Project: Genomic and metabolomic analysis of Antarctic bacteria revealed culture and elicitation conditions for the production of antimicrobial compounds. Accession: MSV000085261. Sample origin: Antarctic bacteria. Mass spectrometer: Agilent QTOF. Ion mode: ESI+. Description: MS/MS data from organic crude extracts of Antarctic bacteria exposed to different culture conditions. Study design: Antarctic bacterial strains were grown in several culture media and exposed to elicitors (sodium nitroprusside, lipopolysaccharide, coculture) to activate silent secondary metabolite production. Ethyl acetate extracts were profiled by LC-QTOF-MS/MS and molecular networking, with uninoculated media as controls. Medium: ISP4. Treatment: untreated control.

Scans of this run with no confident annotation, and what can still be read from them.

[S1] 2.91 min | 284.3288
284.3308 (100, C19H42N+ (precursor)), 60.0801 (13, C3H10N+), 57.0693 (9, C4H9+), 229.1560 (3), 95.0541 (2), 145.0957 (2), 85.0986 (2), 269.0974 (2), 71.0863 (2, C5H11+), 72.0861 (1), 191.1365 (1), 109.0995 (1)
Annotation: [M]+ of C19H42N; probably cetrimonium, CCCCCCCCCCCCCCCC[N+](C)(C)C or a near isomer. Likely class: Organonitrogen compounds. This scan alone may not settle the call.
Structure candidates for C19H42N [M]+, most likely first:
cetrimonium, CCCCCCCCCCCCCCCC[N+](C)(C)C (0.83)
other (0.17)

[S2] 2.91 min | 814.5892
603.5327 (100, C39H71O4+), 604.5396 (56), 114.0892 (19), 814.5939 (16, C45H85NO9P+ (precursor)), 605.5336 (10), 101.0672 (6), 132.1044 (5), 212.0743 (4)
Annotation: C45H85NO9P+; most likely C45H84NO9P as [M+H]+. No structure assigned. Likely class: Glycerophospholipids.
Structure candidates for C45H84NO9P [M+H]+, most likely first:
CCCCCCCCC=CCCCCCCCC(=O)OCC(COP(=O)(O)OCCNC(=O)CCC)OC(=O)CCCCCCCC=CCCCCCCCC (0.50)
other (0.50)

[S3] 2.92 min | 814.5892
114.0908 (100, C6H12NO+), 603.5359 (91, C39H71O4+), 604.5358 (47, C35H75NO4P+), 97.1012 (32, C7H13+), 95.0829 (30), 69.0698 (29, C5H9+), 83.0857 (27, C6H11+), 605.5399 (23), 212.0660 (22, C6H15NO5P+), 135.1156 (20, C10H15+), 121.0973 (15), 99.0771 (15), 97.0648 (15, C6H9O+), 125.1310 (12, C9H17+), 57.0670 (9), 71.0850 (9, C5H11+), 288.6933 (8), 154.0860 (8, C8H12NO2+), 81.0674 (8), 137.1269 (8), 606.5305 (7), 403.2066 (7), 149.1288 (7), 115.0951 (7), 156.1050 (6), 139.1107 (6, C9H15O+), 165.1597 (6), 449.2638 (6, C22H42O7P+), 355.3698 (6), 233.2218 (5), 185.1513 (5, C11H21O2+), 99.1158 (5, C7H15+), 353.3041 (5, C22H41O3+), 133.0992 (5, C10H13+), 123.1187 (5), 164.1496 (5)
Annotation: C45H85NO9P+; most likely C45H84NO9P as [M+H]+. No structure assigned. Likely class: Glycerophospholipids.
Structure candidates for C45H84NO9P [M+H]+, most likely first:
CCCCCCCCC=CCCCCCCCC(=O)OCC(COP(=O)(O)OCCNC(=O)CCC)OC(=O)CCCCCCCC=CCCCCCCCC (0.43)
CCCCCC=CCC=CCCCCCCCCCC(=O)OC(COC(=O)CCCCCCCCCCCCCCC)COP(=O)(O)OCCNC(=O)CCC (in silico) (0.03)
other (0.54)

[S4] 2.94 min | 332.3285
332.3293 (100, C23H42N+ (precursor)), 91.0545 (54, C7H7+), 240.2688 (43, C16H34N+ loss of C7H8), 58.0658 (20, C3H8N+), 241.2688 (9), 92.0564 (8), 81.0677 (8), 67.0526 (8, C5H7+), 95.0814 (7), 84.0488 (6), 87.0775 (5), 222.0942 (3), 207.1777 (3), 82.0693 (2)
Annotation: [M]+ of C23H42N; probably Benzyl-dimethyl-tetradecylammonium, CCCCCCCCCCCCCC[N+](C)(C)Cc1ccccc1 or a near isomer. Likely class: Benzene and substituted derivatives. This scan alone may not settle the call.
Structure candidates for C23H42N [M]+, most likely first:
Benzyl-dimethyl-tetradecylammonium, CCCCCCCCCCCCCC[N+](C)(C)Cc1ccccc1 (0.89)
other (0.11)

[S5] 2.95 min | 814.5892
603.5330 (100, C39H71O4+), 604.5350 (50), 814.5938 (25, C45H85NO9P+ (precursor)), 114.0914 (15, C6H12NO+), 212.0649 (13), 605.5417 (9)
Annotation: C45H85NO9P+; most likely C45H84NO9P as [M+H]+. No structure assigned. Likely class: Glycerophospholipids.
Structure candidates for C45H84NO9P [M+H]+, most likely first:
CCCCCCCCC=CCCCCCCCC(=O)OCC(COP(=O)(O)OCCNC(=O)CCC)OC(=O)CCCCCCCC=CCCCCCCCC (0.50)
other (0.50)

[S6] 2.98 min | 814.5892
814.5948 (100, C45H85NO9P+ (precursor)), 603.5320 (38, C39H71O4+), 604.5391 (15), 212.0678 (4), 97.1028 (3), 67.0544 (2, C5H7+), 213.0635 (2), 605.5452 (2), 620.3969 (2), 107.0900 (2)
Annotation: C45H85NO9P+; most likely C45H84NO9P as [M+H]+. No structure assigned. Likely class: Glycerophospholipids.
Structure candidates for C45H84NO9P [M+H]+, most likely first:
CCCCCCCCC=CCCCCCCCC(=O)OCC(COP(=O)(O)OCCNC(=O)CCC)OC(=O)CCCCCCCC=CCCCCCCCC (0.50)
other (0.50)

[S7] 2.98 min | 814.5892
603.5312 (100, C39H71O4+), 604.5347 (51), 814.5892 (23, C45H85NO9P+ (precursor)), 114.0928 (13), 605.5319 (12), 212.0673 (12, C6H15NO5P+), 149.1311 (4, C11H17+)
Annotation: C45H85NO9P+; most likely C45H84NO9P as [M+H]+. No structure assigned. Likely class: Glycerophospholipids.
Structure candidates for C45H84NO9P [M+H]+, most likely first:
CCCCCCCCC=CCCCCCCCC(=O)OCC(COP(=O)(O)OCCNC(=O)CCC)OC(=O)CCCCCCCC=CCCCCCCCC (0.50)
other (0.50)

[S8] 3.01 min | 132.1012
58.0655 (100, C3H8N+ loss of C3H6O2), 51.0219 (24, C4H3+ loss of C2H11NO2), 59.0713 (16), 62.9282 (14), 63.0224 (12, C5H3+ loss of CH11NO2), 65.0365 (12), 67.0520 (10), 77.0417 (5), 61.0092 (4)
Annotation: C6H14NO2+; most likely C6H13NO2 as [M+H]+. No structure assigned.
Structure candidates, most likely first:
Alanine betaine, CC(C(=O)[O-])[N+](C)(C)C as [M+H]+ (0.28)
(2-methoxy-2-oxoethyl)-trimethylazanium, COC(=O)C[N+](C)(C)C as [M]+ (0.07)
Beta-alanine betaine, C[N+](C)(C)CCC(=O)[O-] as [M+H]+ (0.04)
(3-hydroxy-2-oxopropyl)-trimethylazanium, C[N+](C)(C)CC(=O)CO as [M]+ (0.04)
other (0.57)

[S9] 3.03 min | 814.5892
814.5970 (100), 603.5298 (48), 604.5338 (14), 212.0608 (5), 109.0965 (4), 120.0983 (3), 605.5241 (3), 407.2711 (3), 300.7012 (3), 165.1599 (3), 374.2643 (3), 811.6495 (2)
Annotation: Best ion formula, uncertain: C45H85NO9P+.
Structure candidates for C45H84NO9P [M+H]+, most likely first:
CCCCCCCCC=CCCCCCCCC(=O)OCC(COP(=O)(O)OCCNC(=O)CCC)OC(=O)CCCCCCCC=CCCCCCCCC (0.46)
other (0.54)

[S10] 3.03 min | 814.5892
603.5328 (100, C39H71O4+), 604.5358 (65, C35H75NO4P+), 814.5925 (38, C45H85NO9P+ (precursor)), 212.0682 (20), 605.5424 (18), 114.0916 (17, C6H12NO+), 60.0567 (7), 59.0583 (7), 279.2603 (6), 86.1027 (6), 353.2399 (5), 69.0671 (5), 197.0810 (5, C10H13O4+), 210.0653 (5), 255.1118 (4, C13H20O3P+)
Annotation: C45H85NO9P+; most likely C45H84NO9P as [M+H]+. No structure assigned. Likely class: Glycerophospholipids.
Structure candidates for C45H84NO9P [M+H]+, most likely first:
CCCCCCCCC=CCCCCCCCC(=O)OCC(COP(=O)(O)OCCNC(=O)CCC)OC(=O)CCCCCCCC=CCCCCCCCC (0.50)
other (0.50)

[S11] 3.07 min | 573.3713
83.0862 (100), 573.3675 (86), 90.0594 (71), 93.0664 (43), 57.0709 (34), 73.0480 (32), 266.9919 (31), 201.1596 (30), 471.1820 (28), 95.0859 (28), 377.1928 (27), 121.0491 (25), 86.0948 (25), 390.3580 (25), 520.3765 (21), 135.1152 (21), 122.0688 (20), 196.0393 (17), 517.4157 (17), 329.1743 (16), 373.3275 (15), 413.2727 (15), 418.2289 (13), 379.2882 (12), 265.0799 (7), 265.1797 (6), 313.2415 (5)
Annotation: Fragments with one fitting formula: 95.0859 C7H11+, 86.0948 C5H12N+, 83.0862 C6H11+, 57.0709 C4H9+. Possible markers: 86.0948 (leucine or isoleucine immonium).

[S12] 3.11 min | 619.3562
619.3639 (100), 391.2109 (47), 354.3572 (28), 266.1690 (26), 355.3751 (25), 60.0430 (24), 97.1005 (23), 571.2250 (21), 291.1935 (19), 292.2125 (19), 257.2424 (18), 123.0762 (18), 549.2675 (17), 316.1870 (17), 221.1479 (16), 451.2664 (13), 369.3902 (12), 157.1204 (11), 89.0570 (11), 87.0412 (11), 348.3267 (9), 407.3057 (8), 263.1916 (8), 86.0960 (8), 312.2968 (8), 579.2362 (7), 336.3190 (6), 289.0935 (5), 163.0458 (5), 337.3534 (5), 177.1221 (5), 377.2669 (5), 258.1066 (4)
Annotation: Fragments with one fitting formula: 97.1005 C7H13+, 86.0960 C5H12N+, 60.0430 C2H6NO+. Possible markers: 86.0960 (leucine or isoleucine immonium).

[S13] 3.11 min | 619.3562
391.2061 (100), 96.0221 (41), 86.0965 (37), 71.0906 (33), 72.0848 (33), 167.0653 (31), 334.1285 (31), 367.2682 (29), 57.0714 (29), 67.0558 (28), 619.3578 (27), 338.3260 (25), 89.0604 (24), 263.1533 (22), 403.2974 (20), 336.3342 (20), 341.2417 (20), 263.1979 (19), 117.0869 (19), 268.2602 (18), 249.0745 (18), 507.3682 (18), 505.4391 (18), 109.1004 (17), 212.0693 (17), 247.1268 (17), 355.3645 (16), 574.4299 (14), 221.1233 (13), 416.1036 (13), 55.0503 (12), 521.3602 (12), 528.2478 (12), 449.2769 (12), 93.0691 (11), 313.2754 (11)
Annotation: Fragments with one fitting formula: 89.0604 C4H9O2+, 86.0965 C5H12N+. Possible markers: 89.0604 (polyethylene glycol unit), 86.0965 (leucine or isoleucine immonium).

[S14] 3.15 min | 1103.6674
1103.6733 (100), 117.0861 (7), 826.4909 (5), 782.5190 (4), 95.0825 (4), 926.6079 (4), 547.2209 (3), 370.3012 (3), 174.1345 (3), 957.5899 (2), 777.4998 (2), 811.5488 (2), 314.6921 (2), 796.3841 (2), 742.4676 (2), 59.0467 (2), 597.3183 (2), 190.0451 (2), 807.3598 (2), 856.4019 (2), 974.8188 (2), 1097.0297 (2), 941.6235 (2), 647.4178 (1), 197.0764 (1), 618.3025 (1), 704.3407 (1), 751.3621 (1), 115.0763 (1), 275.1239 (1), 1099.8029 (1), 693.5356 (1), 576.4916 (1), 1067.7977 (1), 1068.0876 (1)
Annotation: Mass differences fit C6H10O5 to 941.6235. Fragments with one fitting formula: 115.0763 C6H11O2+.

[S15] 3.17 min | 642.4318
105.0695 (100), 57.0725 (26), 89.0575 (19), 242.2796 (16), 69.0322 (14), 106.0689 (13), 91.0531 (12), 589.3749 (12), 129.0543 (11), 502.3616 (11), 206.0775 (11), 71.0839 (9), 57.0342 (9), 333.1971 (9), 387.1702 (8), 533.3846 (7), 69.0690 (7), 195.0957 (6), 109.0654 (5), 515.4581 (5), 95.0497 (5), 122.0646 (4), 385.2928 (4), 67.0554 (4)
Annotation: Fragments with one fitting formula: 71.0839 C5H11+, 69.0690 C5H9+, 57.0342 C3H5O+.

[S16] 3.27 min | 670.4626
653.4405 (100, C40H61O7+ loss of NH3), 654.4468 (78), 670.4592 (52, C40H64NO7+ (precursor)), 105.0692 (46, C8H9+), 533.3765 (23, C32H53O6+), 655.4552 (21), 106.0724 (13), 534.3812 (11), 129.0509 (7), 427.3172 (7, C28H43O3+), 111.0432 (7, C6H7O2+), 413.3251 (6, C24H45O5+), 535.3871 (6, C39H51O+), 107.0736 (6), 267.2595 (5), 119.0482 (5, C8H7O+), 131.0846 (4, C10H11+), 265.1105 (4)
Annotation: C40H64NO7+; most likely C40H60O7 as [M+NH4]+. No structure assigned. This scan alone may not settle the call.
Structure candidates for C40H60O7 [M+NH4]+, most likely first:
CCCCCCCCCCCCCCCCCC(=O)OCC(O)C1OC(c2ccc(C)cc2)OC2COC(c3ccc(C)cc3)OC21 (0.35)
other (0.65)
